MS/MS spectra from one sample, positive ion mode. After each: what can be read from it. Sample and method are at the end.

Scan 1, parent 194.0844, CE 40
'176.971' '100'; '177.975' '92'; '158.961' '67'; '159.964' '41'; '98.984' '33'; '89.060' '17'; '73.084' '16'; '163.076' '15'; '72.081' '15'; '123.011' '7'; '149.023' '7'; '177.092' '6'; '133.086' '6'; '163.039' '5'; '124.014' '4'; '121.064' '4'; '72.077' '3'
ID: Ion formula C7H16NO3S+; adduct and structure open. Another ion of the same compound would help confirm this. Some main peaks are unassigned, so the spectrum may be mixed. The spectrum may be mixed. RT 850 s.

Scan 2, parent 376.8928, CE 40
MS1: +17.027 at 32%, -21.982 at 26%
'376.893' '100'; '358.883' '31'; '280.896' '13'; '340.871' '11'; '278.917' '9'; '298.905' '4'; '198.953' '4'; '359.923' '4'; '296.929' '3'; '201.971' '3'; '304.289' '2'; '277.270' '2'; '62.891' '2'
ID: Likely inorganic or metal-containing ion. RT 850 s.

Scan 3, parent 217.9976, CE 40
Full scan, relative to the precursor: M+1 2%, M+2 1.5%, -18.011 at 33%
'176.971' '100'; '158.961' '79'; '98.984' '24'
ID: Ion formula probably C3H10NO6P2+. Class: Organic phosphonic acids and derivatives. RT 850 s.

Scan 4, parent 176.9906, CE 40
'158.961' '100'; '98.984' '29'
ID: Likely inorganic or metal-containing ion. The spectrum may be mixed. RT 850 s.

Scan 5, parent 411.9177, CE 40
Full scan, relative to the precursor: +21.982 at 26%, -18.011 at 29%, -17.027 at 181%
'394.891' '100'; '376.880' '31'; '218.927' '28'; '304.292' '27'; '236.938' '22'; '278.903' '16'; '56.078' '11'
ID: Likely inorganic or metal-containing ion. RT 850 s.

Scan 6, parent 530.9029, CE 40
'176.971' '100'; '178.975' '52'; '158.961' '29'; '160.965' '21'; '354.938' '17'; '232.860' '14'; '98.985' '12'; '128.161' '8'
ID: Likely inorganic or metal-containing ion. RT 850 s.

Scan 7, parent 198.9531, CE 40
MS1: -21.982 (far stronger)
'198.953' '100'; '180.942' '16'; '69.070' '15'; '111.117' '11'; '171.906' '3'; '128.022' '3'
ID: Likely Medronic acid, O=P(O)(O)CP(=O)(O)O (CH6O6P2, [M+Na]+). RT 851 s.

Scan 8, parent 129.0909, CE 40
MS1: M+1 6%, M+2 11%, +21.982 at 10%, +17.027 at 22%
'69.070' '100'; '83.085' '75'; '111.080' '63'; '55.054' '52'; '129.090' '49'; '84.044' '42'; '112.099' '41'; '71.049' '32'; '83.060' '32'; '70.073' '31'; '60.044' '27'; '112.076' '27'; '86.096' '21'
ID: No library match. No confident formula. Neutral losses: H2O to 111.080, CH2O2 to 83.085, C2H4O2 to 69.070. Small ions: 111.080 C7H11O+, 84.044 C4H6NO+, 83.085 C6H11+, 83.060 C4H7N2+, 71.049 C4H7O+, 69.070 C5H9+, 60.044 C2H6NO+, 55.054 C4H7+. Possible markers: 84.044 (glutamate or glutamine fragment). RT 852 s.

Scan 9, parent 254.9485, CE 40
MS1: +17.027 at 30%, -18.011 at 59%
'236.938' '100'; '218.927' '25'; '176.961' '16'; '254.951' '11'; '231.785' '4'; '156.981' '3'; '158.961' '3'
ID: Likely inorganic or metal-containing ion. RT 852 s.

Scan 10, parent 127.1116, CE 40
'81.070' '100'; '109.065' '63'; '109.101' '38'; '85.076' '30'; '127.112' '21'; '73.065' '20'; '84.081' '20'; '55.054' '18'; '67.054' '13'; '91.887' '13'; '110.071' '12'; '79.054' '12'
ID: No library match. No confident formula. Neutral losses: H2O to 109.101, C2H6O to 81.070. Small ions: 109.101 C8H13+, 85.076 C4H9N2+, 84.081 C5H10N+, 81.070 C6H9+, 73.065 C4H9O+, 67.054 C5H7+, 55.054 C4H7+. Possible markers: 84.081 (lysine or pipecolate immonium). The spectrum may be mixed. RT 852 s.

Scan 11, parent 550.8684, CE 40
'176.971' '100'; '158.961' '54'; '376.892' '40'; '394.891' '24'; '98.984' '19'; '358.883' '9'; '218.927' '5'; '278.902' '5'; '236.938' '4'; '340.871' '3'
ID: Likely inorganic or metal-containing ion. The spectrum may be mixed. RT 852 s.

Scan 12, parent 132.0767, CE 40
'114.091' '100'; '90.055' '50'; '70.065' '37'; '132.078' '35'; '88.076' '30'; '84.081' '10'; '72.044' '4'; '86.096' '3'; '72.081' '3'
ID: Ion formula C4H10N3O2+; adduct and structure open. The spectrum may be mixed. RT 853 s.

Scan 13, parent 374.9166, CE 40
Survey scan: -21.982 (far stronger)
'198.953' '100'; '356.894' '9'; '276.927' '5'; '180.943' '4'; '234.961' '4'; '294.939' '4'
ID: Likely inorganic or metal-containing ion. RT 854 s.

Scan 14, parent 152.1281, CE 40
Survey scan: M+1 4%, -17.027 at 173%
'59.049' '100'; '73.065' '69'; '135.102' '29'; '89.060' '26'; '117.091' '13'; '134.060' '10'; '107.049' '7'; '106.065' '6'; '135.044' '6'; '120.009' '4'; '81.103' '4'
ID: [M+NH4]+ of C6H14O3; best candidate, uncertain: 2-(2-Ethoxyethoxy)ethanol, CCOCCOCCO. Class: Organooxygen compounds. RT 854 s.
Ranked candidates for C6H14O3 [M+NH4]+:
  2-(2-Ethoxyethoxy)ethanol, CCOCCOCCO, p=67%
  other, p=33%

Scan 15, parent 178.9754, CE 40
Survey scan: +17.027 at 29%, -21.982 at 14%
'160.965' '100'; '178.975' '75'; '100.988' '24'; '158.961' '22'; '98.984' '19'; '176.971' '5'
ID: Likely inorganic or metal-containing ion. RT 855 s.

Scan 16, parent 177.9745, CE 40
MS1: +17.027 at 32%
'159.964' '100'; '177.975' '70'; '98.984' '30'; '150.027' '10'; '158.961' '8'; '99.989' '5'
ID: Ion formula CH7O6P2+; adduct and structure open. What was isolated is the M+1 isotope of that ion. RT 855 s.

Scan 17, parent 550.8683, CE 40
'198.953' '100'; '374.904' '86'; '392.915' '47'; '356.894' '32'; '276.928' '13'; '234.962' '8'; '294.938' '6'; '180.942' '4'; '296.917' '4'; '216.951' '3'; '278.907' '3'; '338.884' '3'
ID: Likely inorganic or metal-containing ion. The spectrum may be mixed. RT 855 s.

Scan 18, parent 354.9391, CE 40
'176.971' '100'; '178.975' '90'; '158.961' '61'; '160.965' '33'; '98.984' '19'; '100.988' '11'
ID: Likely inorganic or metal-containing ion. RT 855 s.

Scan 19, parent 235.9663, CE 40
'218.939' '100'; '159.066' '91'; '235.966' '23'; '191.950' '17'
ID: Likely inorganic or metal-containing ion. This scan alone may not settle the call. The spectrum may be mixed. RT 855 s.

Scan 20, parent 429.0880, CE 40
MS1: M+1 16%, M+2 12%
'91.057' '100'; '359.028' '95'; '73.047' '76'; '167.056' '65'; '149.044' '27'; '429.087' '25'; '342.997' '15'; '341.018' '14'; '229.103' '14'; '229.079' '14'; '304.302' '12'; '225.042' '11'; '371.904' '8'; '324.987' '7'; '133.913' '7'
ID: Likely siloxane background ion. RT 856 s.

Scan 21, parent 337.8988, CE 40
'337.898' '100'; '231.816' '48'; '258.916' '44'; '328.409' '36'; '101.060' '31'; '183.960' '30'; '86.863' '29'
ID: Likely inorganic or metal-containing ion. RT 856 s.

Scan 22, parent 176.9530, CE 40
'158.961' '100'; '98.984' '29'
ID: Likely inorganic or metal-containing ion. The spectrum may be mixed. RT 856 s.

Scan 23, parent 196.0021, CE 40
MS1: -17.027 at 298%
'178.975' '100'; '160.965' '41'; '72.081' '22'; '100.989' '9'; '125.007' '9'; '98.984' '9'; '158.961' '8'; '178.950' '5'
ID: Likely inorganic or metal-containing ion. RT 856 s.

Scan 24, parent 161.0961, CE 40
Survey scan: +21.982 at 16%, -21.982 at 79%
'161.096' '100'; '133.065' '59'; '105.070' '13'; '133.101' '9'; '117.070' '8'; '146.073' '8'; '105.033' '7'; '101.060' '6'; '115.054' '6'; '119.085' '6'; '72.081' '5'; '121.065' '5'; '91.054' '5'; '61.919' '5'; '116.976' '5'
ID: Ion formula C11H13O+; adduct and structure open. This scan alone may not settle the call. RT 856 s.

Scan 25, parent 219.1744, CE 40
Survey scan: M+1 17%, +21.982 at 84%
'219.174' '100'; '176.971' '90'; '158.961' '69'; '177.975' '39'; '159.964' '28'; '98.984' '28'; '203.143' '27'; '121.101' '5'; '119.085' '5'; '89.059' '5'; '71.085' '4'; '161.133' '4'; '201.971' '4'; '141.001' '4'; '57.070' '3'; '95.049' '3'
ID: Peaks explained: 203.143 C14H19O+, 121.101 C9H13+. Ion formula probably C15H23O+. Some main peaks are unassigned, so the spectrum may be mixed. RT 857 s.

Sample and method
Acquired on: Thermo Q Exactive HF-X Orbitrap
Study design: Untargeted metabolomics of mouse cortex and hippocampus compares normal daily sleep, rebound sleep after gentle sleep deprivation, and sickness sleep after LPS injection. All samples were collected at the same time of day to remove circadian effects.
Method: data-dependent MS/MS, positive mode
Run type: pooled QC
Sample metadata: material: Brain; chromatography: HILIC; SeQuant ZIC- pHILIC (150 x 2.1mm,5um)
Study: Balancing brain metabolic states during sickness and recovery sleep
